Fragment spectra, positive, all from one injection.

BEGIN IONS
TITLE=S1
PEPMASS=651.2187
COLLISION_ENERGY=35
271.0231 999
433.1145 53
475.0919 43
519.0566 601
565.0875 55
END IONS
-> Formula candidates: C33H35N2O12+, score 0.17. The spectrum may be mixed. tR 48.1 min.

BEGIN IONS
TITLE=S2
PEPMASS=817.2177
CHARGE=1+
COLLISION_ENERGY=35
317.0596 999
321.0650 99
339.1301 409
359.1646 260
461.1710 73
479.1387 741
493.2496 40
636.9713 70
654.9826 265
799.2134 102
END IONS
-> Tentative composition C38H41O20+. (p = 0.81). tR 45.1 min.
Annotated peaks: 321.0650: C8H17O13+; 339.1301: C13H23O10+; 359.1646: C24H23O3+; 479.1387: C19H27O14+

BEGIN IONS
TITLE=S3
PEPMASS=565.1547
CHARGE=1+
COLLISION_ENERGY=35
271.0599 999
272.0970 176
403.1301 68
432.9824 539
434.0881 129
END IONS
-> Tentative composition C26H29O14+. (p = 0.82). tR 45.7 min.
Ranked candidates for C26H28O14 [M+H]+: Apiin, O=c1cc(-c2ccc(O)cc2)oc2cc(OC3OC(CO)C(O)C(O)C3OC3OCC(O)(CO)C3O)cc(O)c12: 0.30; something else: 0.70
Annotated peaks: 271.0599: C15H11O5+

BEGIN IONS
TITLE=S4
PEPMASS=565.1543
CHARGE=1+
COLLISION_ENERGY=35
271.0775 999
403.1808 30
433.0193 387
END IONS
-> Tentative composition C26H29O14+. A better scan would help confirm this. tR 45.9 min.

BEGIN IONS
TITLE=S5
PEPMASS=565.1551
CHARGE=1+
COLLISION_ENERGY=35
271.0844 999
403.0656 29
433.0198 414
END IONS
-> Tentative composition C26H29O14+. A better scan would help confirm this. Some main peaks are unassigned, so the spectrum may be mixed. tR 46.4 min.

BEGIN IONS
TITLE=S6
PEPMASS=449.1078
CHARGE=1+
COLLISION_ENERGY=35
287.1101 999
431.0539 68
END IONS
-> Ion formula C21H21O11+; adduct and structure open. A better scan would help confirm this. tR 46.5 min.

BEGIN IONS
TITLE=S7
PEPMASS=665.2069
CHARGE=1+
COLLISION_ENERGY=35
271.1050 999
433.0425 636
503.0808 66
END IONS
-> Tentative composition C31H37O16+. A better scan would help confirm this. tR 49.8 min.

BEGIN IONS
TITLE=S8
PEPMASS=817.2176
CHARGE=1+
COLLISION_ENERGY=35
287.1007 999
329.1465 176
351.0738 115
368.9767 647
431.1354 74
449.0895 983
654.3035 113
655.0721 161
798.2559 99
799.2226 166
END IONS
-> Tentative composition C38H41O20+. A better scan would help confirm this. tR 44.7 min.

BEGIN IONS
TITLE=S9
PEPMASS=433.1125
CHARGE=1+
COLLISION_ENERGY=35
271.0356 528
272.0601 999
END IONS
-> Tentative composition C21H21O10+. A better scan would help confirm this. Some main peaks are unassigned, so the spectrum may be mixed. tR 47.7 min.

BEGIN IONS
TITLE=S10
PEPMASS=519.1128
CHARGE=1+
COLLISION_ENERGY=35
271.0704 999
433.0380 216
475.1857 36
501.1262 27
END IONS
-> Tentative composition C24H23O13+. A better scan would help confirm this. Some main peaks are unassigned, so the spectrum may be mixed. tR 50.2 min.

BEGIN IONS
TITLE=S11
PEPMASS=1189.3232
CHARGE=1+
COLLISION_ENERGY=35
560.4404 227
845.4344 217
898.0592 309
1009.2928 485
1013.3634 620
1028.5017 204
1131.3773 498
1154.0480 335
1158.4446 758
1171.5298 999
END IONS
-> Tentative composition C54H61O30+. A better scan would help confirm this. Some main peaks are unassigned, so the spectrum may be mixed. tR 46.8 min.

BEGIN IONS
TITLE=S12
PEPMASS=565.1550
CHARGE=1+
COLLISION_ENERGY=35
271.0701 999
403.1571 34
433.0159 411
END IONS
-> Tentative composition C26H29O14+. A better scan would help confirm this. Some main peaks are unassigned, so the spectrum may be mixed. tR 46.8 min.

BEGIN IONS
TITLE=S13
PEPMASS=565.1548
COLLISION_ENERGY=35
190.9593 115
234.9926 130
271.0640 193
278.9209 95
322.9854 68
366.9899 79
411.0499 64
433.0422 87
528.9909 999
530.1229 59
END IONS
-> Ion formula C26H29O14+; adduct and structure open. A better scan would help confirm this. Some main peaks are unassigned, so the spectrum may be mixed. The spectrum may be mixed. tR 47.7 min.

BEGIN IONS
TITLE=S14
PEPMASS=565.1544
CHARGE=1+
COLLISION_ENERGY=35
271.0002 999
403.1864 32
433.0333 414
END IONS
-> Tentative composition C26H29O14+. A better scan would help confirm this. tR 46.0 min.

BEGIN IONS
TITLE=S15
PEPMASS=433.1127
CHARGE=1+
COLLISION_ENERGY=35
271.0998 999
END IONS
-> Tentative composition C21H21O10+. A better scan would help confirm this. tR 47.5 min.

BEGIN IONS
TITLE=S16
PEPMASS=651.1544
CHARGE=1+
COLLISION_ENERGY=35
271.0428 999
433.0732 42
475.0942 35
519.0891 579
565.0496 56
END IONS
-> Ion formula C29H31O17+; adduct and structure open. A better scan would help confirm this. tR 48.4 min.

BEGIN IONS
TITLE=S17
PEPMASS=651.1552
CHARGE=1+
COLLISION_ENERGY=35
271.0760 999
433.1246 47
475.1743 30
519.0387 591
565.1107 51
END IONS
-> Ion formula C29H31O17+; adduct and structure open. A better scan would help confirm this. (p = 0.98). tR 50.0 min.
Annotated peaks: 271.0760: C19H11O2+; 519.0387: C22H15O15+ (loss of C7H16O2)

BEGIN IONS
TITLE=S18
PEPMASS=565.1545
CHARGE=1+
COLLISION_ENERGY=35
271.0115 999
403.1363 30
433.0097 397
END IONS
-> Ion formula C26H29O14+; adduct and structure open. A better scan would help confirm this. Some main peaks are unassigned, so the spectrum may be mixed. tR 46.0 min.

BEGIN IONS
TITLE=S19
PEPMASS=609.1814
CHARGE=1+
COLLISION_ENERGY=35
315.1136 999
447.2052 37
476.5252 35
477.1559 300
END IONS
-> Ion formula C28H33O15+; adduct and structure open. A better scan would help confirm this. Some main peaks are unassigned, so the spectrum may be mixed. tR 50.2 min.

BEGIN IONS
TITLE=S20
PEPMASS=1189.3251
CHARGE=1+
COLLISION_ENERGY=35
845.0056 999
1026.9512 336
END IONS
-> Tentative composition C54H61O30+. A better scan would help confirm this. Some main peaks are unassigned, so the spectrum may be mixed. tR 46.4 min.

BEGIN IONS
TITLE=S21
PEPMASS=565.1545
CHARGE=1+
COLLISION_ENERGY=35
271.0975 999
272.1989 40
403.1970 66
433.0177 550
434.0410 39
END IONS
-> Tentative composition C26H29O14+. (p = 0.54). tR 46.1 min.
Annotated peaks: 271.0975: C16H15O4+

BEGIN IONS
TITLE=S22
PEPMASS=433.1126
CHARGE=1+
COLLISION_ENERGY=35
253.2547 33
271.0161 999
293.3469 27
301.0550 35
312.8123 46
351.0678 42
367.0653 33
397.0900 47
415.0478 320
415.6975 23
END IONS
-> Tentative composition C21H21O10+. A better scan would help confirm this. Some main peaks are unassigned, so the spectrum may be mixed. tR 45.1 min.

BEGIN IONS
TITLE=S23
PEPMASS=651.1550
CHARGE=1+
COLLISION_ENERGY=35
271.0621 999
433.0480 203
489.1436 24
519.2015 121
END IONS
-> Formula candidates: C21H37N2O17P2+, score 0.16. tR 47.5 min.

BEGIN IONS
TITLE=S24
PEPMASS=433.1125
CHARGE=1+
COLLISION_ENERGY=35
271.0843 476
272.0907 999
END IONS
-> Tentative composition C21H21O10+. A better scan would help confirm this. tR 47.7 min.

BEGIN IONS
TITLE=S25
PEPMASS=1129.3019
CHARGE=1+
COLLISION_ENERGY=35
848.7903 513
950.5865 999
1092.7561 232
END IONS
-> Tentative composition C52H57O28+. Another ion of the same compound would help confirm this. Some main peaks are unassigned, so the spectrum may be mixed. tR 45.8 min.

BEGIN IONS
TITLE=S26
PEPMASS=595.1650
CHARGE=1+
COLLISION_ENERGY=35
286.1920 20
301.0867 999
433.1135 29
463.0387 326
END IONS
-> Ion formula C27H31O15+; adduct and structure open. A better scan would help confirm this. (p = 0.95). tR 46.7 min.
Annotated peaks: 301.0867: C20H13O3+

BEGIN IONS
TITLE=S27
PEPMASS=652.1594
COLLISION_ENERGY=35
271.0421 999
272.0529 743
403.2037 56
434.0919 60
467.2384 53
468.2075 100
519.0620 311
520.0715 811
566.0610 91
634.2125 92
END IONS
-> Formula candidates: C20H35N3O19P+, score 0.49. The spectrum may be mixed. tR 49.2 min.

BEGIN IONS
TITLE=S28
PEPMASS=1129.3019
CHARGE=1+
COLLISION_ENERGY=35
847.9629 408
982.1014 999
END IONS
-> Tentative composition C52H57O28+. Another ion of the same compound would help confirm this. Some main peaks are unassigned, so the spectrum may be mixed. tR 45.7 min.

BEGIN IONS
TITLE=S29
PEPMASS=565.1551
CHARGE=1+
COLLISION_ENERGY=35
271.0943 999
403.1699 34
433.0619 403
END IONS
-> Tentative composition C26H29O14+. A better scan would help confirm this. tR 46.8 min.

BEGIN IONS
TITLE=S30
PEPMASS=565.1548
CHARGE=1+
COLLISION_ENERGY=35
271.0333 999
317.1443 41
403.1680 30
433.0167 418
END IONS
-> Tentative composition C26H29O14+. A better scan would help confirm this. Some main peaks are unassigned, so the spectrum may be mixed. tR 47.2 min.

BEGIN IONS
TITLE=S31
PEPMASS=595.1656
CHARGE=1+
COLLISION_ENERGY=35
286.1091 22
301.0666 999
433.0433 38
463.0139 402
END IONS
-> Ion formula C27H31O15+; adduct and structure open. A better scan would help confirm this. tR 47.5 min.

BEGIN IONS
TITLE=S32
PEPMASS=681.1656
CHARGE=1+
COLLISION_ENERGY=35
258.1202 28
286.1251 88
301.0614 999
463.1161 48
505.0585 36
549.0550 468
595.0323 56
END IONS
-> Tentative composition C30H33O18+. A better scan would help confirm this. Some main peaks are unassigned, so the spectrum may be mixed. tR 49.0 min.

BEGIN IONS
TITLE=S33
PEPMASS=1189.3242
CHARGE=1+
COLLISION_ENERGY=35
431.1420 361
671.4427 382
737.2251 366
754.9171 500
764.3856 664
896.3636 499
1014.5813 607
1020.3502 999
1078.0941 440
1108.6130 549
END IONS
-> Tentative composition C54H61O30+. A better scan would help confirm this. tR 46.5 min.

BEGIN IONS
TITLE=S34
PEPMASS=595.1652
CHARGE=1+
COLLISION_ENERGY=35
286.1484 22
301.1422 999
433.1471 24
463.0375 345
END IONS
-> Tentative composition C27H31O15+. A better scan would help confirm this. (p = 0.85). tR 47.1 min.
Annotated peaks: 301.1422: C18H21O4+

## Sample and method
Listed for the study as a whole: Petroselinum crispum, blank sample
MS platform: LTQ-FT (Thermo Fisher Scientific)
Sample metadata: treatment: greenhouse grown, 15N labeled; organism: Petroselinum crispum; tissue: shoot; cultivar: Paramount
Study: LC-MS analysis of parsley
